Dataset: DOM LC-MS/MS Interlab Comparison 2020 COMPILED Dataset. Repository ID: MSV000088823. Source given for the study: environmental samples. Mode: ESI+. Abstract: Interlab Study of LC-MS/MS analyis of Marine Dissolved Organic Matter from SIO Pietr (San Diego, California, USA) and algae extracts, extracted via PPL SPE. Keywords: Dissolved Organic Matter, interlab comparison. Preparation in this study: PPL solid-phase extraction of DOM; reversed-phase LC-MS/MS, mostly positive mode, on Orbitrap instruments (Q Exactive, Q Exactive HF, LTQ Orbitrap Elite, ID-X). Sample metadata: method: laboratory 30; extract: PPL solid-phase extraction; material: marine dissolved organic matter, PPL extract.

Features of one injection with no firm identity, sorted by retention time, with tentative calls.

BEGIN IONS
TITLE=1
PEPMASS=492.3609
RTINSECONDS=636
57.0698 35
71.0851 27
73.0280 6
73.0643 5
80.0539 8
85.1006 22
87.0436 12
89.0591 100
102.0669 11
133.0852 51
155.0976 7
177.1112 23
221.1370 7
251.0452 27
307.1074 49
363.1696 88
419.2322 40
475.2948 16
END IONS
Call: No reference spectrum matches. Formula: undetermined. Small ions: 133.0852 C6H13O3+, 89.0591 C4H9O2+, 87.0436 C4H7O2+, 85.1006 C6H13+, 73.0280 C3H5O2+, 71.0851 C5H11+, 57.0698 C4H9+.

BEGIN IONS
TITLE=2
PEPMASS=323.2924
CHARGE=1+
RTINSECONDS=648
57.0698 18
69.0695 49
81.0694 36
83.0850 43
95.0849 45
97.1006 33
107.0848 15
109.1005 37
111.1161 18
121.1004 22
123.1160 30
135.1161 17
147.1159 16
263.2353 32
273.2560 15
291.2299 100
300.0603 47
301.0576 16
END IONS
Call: The ion is C21H39O2+. (p = 1.00).
Assigned peaks: 273.2560: C20H33+ (CH6O2 lost); 263.2353: C18H31O+ (C3H8O lost); 147.1159: C11H15+; 135.1161: C10H15+; 123.1160: C9H15+; 121.1004: C9H13+; 111.1161: C8H15+; 109.1005: C8H13+; 107.0848: C8H11+; 97.1006: C7H13+; 95.0849: C7H11+; 83.0850: C6H11+; 81.0694: C6H9+; 69.0695: C5H9+; 57.0698: C4H9+

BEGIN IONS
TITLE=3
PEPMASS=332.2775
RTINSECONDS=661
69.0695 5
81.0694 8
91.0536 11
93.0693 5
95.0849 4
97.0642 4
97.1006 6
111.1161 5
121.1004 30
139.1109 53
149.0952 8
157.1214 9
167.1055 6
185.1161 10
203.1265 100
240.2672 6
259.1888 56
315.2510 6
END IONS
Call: [M+NH4]+ of C18H34O4, probably Dibutyl sebacate, CCCCOC(=O)CCCCCCCCC(=O)OCCCC. (p = 0.76).
Possible structures for C18H34O4 [M+NH4]+ (probability): Dibutyl sebacate, CCCCOC(=O)CCCCCCCCC(=O)OCCCC: 76%; 1-O-butyl 10-O-(2-methylpropyl) decanedioate, CCCCOC(=O)CCCCCCCCC(=O)OCC(C)C: 3%; other: 21%
Assigned peaks: 315.2510: C18H35O4+ (NH3 lost); 259.1888: C14H27O4+ (*OC(=O)CCCCCCCCC(=O)OCCCC); 240.2672: C16H34N+ (C2H4O4 lost); 203.1265: C10H19O4+; 167.1055: C10H15O2+; 157.1214: C9H17O2+ (*CCCCC(=O)OCCCC); 149.0952: C10H13O+; 139.1109: C9H15O+; 121.1004: C9H13+; 111.1161: C8H15+; 97.1006: C7H13+; 95.0849: C7H11+; 93.0693: C7H9+; 91.0536: C7H7+; 81.0694: C6H9+; 69.0695: C5H9+

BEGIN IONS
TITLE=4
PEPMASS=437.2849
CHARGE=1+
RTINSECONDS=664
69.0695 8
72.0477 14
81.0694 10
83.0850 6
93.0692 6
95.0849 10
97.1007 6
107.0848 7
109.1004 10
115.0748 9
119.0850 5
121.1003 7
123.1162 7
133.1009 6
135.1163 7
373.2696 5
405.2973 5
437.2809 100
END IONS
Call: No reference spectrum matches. Formula: undetermined. Precursor loses CH2O2 + H2O to 373.2696. Small ions: 135.1163 C10H15+, 123.1162 C9H15+, 121.1003 C9H13+, 119.0850 C9H11+, 115.0748 C6H11O2+, 109.1004 C8H13+, 107.0848 C8H11+, 97.1007 C7H13+, 95.0849 C7H11+, 93.0692 C7H9+, 83.0850 C6H11+, 81.0694 C6H9+, 69.0695 C5H9+.

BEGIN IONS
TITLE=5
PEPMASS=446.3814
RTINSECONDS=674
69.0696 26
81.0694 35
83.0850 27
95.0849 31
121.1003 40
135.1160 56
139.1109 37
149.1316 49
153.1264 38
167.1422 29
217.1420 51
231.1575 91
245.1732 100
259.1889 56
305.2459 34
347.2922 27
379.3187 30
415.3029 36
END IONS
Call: C25H52NO5+; most likely C25H48O5 as [M+NH4]+. No structure assigned. (p = 0.89).
Assigned peaks: 379.3187: C24H43O3+ (CH9NO2 lost); 347.2922: C23H39O2+ (C2H13NO3 lost); 259.1889: C14H27O4+; 245.1732: C13H25O4+; 231.1575: C12H23O4+; 217.1420: C11H21O4+; 167.1422: C11H19O+; 153.1264: C10H17O+; 149.1316: C11H17+; 139.1109: C9H15O+; 135.1160: C10H15+; 121.1003: C9H13+; 95.0849: C7H11+; 83.0850: C6H11+; 81.0694: C6H9+; 69.0696: C5H9+

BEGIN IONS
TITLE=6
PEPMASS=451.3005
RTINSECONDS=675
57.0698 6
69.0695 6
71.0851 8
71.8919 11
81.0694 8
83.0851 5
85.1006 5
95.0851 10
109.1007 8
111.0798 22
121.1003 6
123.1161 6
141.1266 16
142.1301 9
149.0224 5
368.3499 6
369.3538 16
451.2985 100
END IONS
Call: C24H44NaO6+; most likely C24H44O6 as [M+Na]+. No structure assigned. This ion alone may not settle the call. (p = 0.81).
Assigned peaks: 451.2985: C24H44NaO6+ (precursor); 149.0224: C8H5O3+; 141.1266: C9H17O+; 123.1161: C9H15+; 121.1003: C9H13+; 111.0798: C7H11O+; 109.1007: C8H13+; 95.0851: C7H11+; 85.1006: C6H13+; 83.0851: C6H11+; 81.0694: C6H9+; 71.0851: C5H11+; 69.0695: C5H9+; 57.0698: C4H9+

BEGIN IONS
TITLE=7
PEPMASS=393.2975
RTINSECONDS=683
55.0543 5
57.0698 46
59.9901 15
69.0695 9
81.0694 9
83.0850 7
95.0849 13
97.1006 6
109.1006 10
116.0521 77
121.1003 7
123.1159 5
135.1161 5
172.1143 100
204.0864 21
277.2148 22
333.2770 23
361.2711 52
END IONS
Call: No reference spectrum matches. Formula: undetermined. Precursor loses CH4O to 361.2711, C2H4O2 to 333.2770. Small ions: 135.1161 C10H15+, 123.1159 C9H15+, 121.1003 C9H13+, 109.1006 C8H13+, 97.1006 C7H13+, 95.0849 C7H11+, 83.0850 C6H11+, 81.0694 C6H9+, 69.0695 C5H9+, 57.0698 C4H9+, 55.0543 C4H7+.

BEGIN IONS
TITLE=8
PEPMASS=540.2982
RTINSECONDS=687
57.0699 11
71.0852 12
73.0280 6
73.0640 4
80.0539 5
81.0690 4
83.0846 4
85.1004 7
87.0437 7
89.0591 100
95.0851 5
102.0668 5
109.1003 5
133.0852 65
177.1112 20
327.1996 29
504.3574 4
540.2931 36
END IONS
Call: Tentative composition C24H46NO12+. (p = 0.75).
Assigned peaks: 540.2931: C24H46NO12+ (precursor); 327.1996: C14H31O8+; 177.1112: C8H17O4+; 133.0852: C6H13O3+; 109.1003: C8H13+; 95.0851: C7H11+; 89.0591: C4H9O2+; 87.0437: C4H7O2+; 85.1004: C6H13+; 81.0690: C6H9+; 73.0640: C4H9O+; 73.0280: C3H5O2+; 71.0852: C5H11+; 57.0699: C4H9+
